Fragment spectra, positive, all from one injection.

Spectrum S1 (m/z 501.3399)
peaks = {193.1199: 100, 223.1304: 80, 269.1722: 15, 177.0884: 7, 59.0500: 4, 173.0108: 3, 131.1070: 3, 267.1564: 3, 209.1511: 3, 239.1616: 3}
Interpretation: Candidate ion formulas, none certain: C25H50NaO8+, score 0.34. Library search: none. Elutes at 8.0 min.

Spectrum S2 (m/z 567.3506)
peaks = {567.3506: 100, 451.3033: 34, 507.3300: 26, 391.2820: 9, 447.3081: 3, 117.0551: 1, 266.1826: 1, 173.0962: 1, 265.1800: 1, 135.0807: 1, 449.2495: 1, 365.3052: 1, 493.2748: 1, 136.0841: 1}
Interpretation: Tentatively CCCCCCCCCCCC(CCCCCC(CC(=O)OC(CO)COC(C)=O)OC(C)=O)OC(C)=O or a related isomer (C29H52O9, [M+Na]+). (p = 0.53). Elutes at 7.5 min.
Annotated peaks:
  m/z 117.0551 C5H9O3+
  m/z 391.2820 C22H40NaO4+ (loss of C7H12O5)
  m/z 447.3081 C25H44NaO5+ (loss of C4H8O4)
  m/z 451.3033 C24H44NaO6+ (loss of C5H8O3)
  m/z 507.3300 C27H48NaO7+ (loss of C2H4O2)
  m/z 567.3506 C29H52NaO9+ precursor
Candidates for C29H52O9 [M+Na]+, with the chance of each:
  CCCCCCCCCCCCC(CCCCC(CC(=O)OC(CO)COC(C)=O)OC(C)=O)OC(C)=O: 0.17
  CCCCCCCCCCCCCCC(CCC(CC(=O)OC(CO)COC(C)=O)OC(C)=O)OC(C)=O: 0.15
  CCCCCCCCCCCC(CCCCCC(CC(=O)OC(CO)COC(C)=O)OC(C)=O)OC(C)=O: 0.12
  CCCCCCCCCCCCCC(CCCC(CC(=O)OC(CO)COC(C)=O)OC(C)=O)OC(C)=O: 0.12
  CCCCCCCCCCCCCCC(CCC(CC(=O)OCC(O)COC(C)=O)OC(C)=O)OC(C)=O: 0.03
  not listed: 0.41

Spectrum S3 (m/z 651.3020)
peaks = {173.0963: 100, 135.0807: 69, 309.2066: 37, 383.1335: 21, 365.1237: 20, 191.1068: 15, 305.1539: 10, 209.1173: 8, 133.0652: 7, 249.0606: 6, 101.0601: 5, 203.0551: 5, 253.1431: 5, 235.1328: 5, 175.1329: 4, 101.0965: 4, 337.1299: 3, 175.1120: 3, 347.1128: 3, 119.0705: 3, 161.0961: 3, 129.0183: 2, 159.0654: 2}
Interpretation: Best ion formula, uncertain: C33H47O13+. Another ion of the same compound would help confirm this. (p = 0.55). Elutes at 7.3 min.
Annotated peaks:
  m/z 101.0601 C5H9O2+
  m/z 133.0652 C9H9O+
  m/z 135.0807 C9H11O+
  m/z 173.0963 C12H13O+
  m/z 191.1068 C12H15O2+
  m/z 203.0551 C8H11O6+
  m/z 209.1173 C12H17O3+
  m/z 235.1328 C14H19O3+
  m/z 249.0606 C9H13O8+
  m/z 253.1431 C14H21O4+
  m/z 305.1539 C21H21O2+
  m/z 309.2066 C18H29O4+
  m/z 365.1237 C18H21O8+
  m/z 383.1335 C18H23O9+

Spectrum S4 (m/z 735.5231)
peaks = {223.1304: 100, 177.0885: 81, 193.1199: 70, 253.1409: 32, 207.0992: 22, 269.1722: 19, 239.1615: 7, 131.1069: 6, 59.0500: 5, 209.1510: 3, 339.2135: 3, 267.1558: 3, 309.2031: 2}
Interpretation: By mass alone: 131.1069 C7H15O2+. Candidate ion formulas, none certain: C37H76NaO12+, score 0.25. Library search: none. Elutes at 8.0 min.

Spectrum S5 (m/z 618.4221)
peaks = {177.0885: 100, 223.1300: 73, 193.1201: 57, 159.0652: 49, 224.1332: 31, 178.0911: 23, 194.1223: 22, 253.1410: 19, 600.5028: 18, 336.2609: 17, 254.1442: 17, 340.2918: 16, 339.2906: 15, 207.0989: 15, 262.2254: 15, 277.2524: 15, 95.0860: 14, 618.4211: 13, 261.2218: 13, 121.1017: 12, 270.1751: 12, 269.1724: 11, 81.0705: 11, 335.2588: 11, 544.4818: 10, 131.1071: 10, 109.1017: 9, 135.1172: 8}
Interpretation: By mass alone: 135.1172 C10H15+, 131.1071 C7H15O2+, 121.1017 C9H13+, 109.1017 C8H13+, 95.0860 C7H11+, 81.0705 C6H9+. No confident formula. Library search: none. Elutes at 7.9 min.

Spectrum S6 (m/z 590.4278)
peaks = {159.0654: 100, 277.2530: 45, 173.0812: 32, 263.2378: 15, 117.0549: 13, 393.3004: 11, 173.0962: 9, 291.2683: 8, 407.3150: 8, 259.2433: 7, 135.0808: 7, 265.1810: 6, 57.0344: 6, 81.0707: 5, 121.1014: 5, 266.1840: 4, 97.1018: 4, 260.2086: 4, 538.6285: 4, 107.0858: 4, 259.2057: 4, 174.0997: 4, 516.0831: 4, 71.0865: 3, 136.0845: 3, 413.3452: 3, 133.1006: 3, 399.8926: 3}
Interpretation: By mass alone: 135.0808 C9H11O+, 117.0549 C5H9O3+, 57.0344 C3H5O+. No confident formula. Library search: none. Elutes at 7.6 min.

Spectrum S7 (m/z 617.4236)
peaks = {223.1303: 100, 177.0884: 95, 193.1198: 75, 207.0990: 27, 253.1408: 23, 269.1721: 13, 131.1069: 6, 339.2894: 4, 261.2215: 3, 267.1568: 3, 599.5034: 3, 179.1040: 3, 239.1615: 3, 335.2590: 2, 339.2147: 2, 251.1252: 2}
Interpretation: By mass alone: 131.1069 C7H15O2+. No confident formula. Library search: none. Elutes at 8.0 min.

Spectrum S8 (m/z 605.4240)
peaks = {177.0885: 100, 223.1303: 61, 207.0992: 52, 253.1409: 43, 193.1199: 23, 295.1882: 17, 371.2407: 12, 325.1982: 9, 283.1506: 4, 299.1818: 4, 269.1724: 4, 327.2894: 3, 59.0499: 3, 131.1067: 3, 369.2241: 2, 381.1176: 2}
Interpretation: Tentatively Polidocanol, CCCCCCCCCCCCOCCOCCOCCOCCOCCOCCOCCOCCOCCO or a related isomer (C30H62O10, [M+Na]+). Another ion of the same compound would help confirm this. (p = 0.60). Elutes at 7.7 min.
Annotated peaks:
  m/z 299.1818 C14H28NaO5+
  m/z 371.2407 C18H36NaO6+

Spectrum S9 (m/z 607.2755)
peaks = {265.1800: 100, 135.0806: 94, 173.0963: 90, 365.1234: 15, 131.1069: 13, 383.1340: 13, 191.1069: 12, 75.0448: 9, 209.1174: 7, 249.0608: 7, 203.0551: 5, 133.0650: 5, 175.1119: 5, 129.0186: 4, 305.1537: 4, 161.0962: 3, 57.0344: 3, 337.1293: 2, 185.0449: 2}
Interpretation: C31H43O12+; most likely C31H42O12 as [M+H]+. No structure assigned. Class: Benzene and substituted derivatives. (p = 0.86). Elutes at 7.4 min.
Annotated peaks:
  m/z 75.0448 C3H7O2+
  m/z 131.1069 C7H15O2+
  m/z 133.0650 C9H9O+
  m/z 135.0806 C9H11O+
  m/z 173.0963 C12H13O+
  m/z 175.1119 C12H15O+
  m/z 191.1069 C12H15O2+
  m/z 203.0551 C8H11O6+
  m/z 209.1174 C12H17O3+
  m/z 249.0608 C9H13O8+
  m/z 265.1800 C16H25O3+
  m/z 365.1234 C18H21O8+
  m/z 383.1340 C18H23O9+

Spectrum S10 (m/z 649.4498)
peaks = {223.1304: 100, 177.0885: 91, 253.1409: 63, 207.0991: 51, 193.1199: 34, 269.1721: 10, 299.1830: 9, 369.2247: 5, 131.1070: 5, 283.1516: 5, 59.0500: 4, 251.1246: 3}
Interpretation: Candidate ion formulas, none certain: C32H66NaO11+, score 0.16. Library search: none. Elutes at 7.5 min.

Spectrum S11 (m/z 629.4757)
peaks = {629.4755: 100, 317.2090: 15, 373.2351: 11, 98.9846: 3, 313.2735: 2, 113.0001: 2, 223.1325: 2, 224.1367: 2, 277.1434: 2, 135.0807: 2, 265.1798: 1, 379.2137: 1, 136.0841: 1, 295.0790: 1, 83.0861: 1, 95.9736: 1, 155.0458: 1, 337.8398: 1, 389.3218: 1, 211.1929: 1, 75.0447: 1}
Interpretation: Best ion formula, uncertain: C37H66NaO6+. Elutes at 7.9 min.
Annotated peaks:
  m/z 75.0447 C3H7O2+
  m/z 83.0861 C6H11+
  m/z 135.0807 C9H11O+
  m/z 223.1325 C13H19O3+
  m/z 265.1798 C16H25O3+
  m/z 277.1434 C16H21O4+
  m/z 313.2735 C19H37O3+
  m/z 317.2090 C18H30NaO3+
  m/z 373.2351 C21H34NaO4+
  m/z 629.4755 C37H66NaO6+ precursor

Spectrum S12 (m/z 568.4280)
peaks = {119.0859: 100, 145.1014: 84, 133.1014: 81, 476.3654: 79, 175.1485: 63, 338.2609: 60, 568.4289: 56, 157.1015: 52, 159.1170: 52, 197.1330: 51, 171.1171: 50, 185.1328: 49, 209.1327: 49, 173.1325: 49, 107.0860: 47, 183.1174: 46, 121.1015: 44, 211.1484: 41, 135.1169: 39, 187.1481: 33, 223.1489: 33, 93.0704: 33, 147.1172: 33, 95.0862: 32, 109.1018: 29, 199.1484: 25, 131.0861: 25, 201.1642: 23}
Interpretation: By mass alone: 173.1325 C13H17+, 171.1171 C13H15+, 159.1170 C12H15+, 157.1015 C12H13+, 147.1172 C11H15+, 145.1014 C11H13+, 135.1169 C10H15+, 133.1014 C10H13+, 131.0861 C10H11+, 121.1015 C9H13+, 119.0859 C9H11+, 109.1018 C8H13+, 107.0860 C8H11+, 95.0862 C7H11+, 93.0704 C7H9+. Candidate ion formulas, none certain: C36H59NO2P+, score 0.14. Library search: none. Elutes at 7.8 min.

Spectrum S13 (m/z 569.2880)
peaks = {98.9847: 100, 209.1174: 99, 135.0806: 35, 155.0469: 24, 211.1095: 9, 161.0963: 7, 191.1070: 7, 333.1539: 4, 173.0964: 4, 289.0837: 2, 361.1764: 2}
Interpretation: By mass alone: 135.0806 C9H11O+. Candidate ion formulas, none certain: C29H46O9P+, score 0.49; C34H42NaO6+, score 0.10. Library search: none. Elutes at 7.6 min.

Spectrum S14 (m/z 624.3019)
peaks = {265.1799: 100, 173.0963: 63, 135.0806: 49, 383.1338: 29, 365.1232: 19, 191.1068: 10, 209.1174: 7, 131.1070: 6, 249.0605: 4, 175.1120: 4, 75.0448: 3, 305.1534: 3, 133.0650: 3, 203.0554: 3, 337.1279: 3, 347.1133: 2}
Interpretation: Best ion formula, uncertain: C31H46NO12+. Another ion of the same compound would help confirm this. (p = 0.85). Elutes at 7.4 min.
Annotated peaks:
  m/z 131.1070 C7H15O2+
  m/z 135.0806 C9H11O+
  m/z 173.0963 C12H13O+
  m/z 175.1120 C12H15O+
  m/z 191.1068 C12H15O2+
  m/z 209.1174 C12H17O3+
  m/z 249.0605 C9H13O8+
  m/z 265.1799 C16H25O3+
  m/z 365.1232 C18H21O8+
  m/z 383.1338 C18H23O9+

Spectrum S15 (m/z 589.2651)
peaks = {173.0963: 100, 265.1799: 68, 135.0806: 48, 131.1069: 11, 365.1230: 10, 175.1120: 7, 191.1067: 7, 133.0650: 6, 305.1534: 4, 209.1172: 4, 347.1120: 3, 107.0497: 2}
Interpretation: Best ion formula, uncertain: C31H41O11+. (p = 0.51). Elutes at 7.4 min.
Annotated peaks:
  m/z 131.1069 C7H15O2+
  m/z 133.0650 C9H9O+
  m/z 135.0806 C9H11O+
  m/z 173.0963 C12H13O+
  m/z 175.1120 C12H15O+
  m/z 191.1067 C12H15O2+
  m/z 265.1799 C16H25O3+
  m/z 305.1534 C21H21O2+
  m/z 365.1230 C18H21O8+

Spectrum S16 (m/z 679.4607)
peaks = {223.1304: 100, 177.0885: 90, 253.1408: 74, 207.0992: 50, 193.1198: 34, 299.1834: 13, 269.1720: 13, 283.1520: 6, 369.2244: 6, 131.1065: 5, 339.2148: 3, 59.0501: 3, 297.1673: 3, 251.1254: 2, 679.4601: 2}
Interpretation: Likely PPG (11), CC(O)COC(C)COC(C)COC(C)COC(C)COC(C)COC(C)COC(C)COC(C)COC(C)COC(C)CO (C33H68O12, [M+Na]+). Another ion of the same compound would help confirm this. (p = 0.71). Elutes at 7.6 min.
Annotated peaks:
  m/z 131.1065 C7H15O2+
  m/z 269.1720 C13H26NaO4+
  m/z 299.1834 C14H28NaO5+
  m/z 679.4601 C33H68NaO12+ precursor

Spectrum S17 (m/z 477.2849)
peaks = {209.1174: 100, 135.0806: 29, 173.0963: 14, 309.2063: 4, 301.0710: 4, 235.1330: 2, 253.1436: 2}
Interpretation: Likely CCCCOCCOCC(O)COc1ccc(C(C)(C)c2ccc(OCC(O)CO)cc2)cc1 (C27H40O7, [M+H]+). Class: Benzene and substituted derivatives. (p = 0.73). Elutes at 7.5 min.
Annotated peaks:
  m/z 135.0806 C9H11O+
  m/z 173.0963 C12H13O+
  m/z 209.1174 C12H17O3+ (*C(C)(C)c1ccc(OCC(O)CO)cc1)
  m/z 309.2063 C18H29O4+ (loss of C9H12O3)
Candidates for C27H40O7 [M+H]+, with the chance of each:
  CCCCOCCOCC(O)COc1ccc(C(C)(C)c2ccc(OCC(O)CO)cc2)cc1: 0.73
  not listed: 0.27

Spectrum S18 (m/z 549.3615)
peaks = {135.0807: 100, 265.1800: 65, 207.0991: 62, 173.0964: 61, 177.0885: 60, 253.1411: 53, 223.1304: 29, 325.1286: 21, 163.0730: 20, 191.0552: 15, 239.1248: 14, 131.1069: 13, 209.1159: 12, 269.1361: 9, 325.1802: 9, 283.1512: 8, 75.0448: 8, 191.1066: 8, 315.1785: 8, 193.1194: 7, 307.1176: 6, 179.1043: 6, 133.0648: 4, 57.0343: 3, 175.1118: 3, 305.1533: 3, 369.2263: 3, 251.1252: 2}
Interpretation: By mass alone: 135.0807 C9H11O+, 131.1069 C7H15O2+, 75.0448 C3H7O2+. No confident formula. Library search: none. Elutes at 7.5 min.

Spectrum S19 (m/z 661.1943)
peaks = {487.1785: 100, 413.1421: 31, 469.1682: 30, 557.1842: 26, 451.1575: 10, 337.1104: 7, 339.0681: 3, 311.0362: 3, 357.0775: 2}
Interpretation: Candidate ion formulas, none certain: C32H37O13S+, score 0.55; C26H38NaO18+, score 0.32. If right, neutral C32H36O13S, [M+H]+. Assuming C32H37O13S+: assigned ions: 557.1842 C29H33O9S+, 487.1785 C26H31O7S+, 469.1682 C26H29O6S+, 451.1575 C26H27O5S+, 413.1421 C23H25O5S+, 337.1104 C17H21O5S+. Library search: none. Elutes at 7.4 min.

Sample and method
Organism: Hibiscus sabdariffa
Acquired on: Orbitrap Fusion
Study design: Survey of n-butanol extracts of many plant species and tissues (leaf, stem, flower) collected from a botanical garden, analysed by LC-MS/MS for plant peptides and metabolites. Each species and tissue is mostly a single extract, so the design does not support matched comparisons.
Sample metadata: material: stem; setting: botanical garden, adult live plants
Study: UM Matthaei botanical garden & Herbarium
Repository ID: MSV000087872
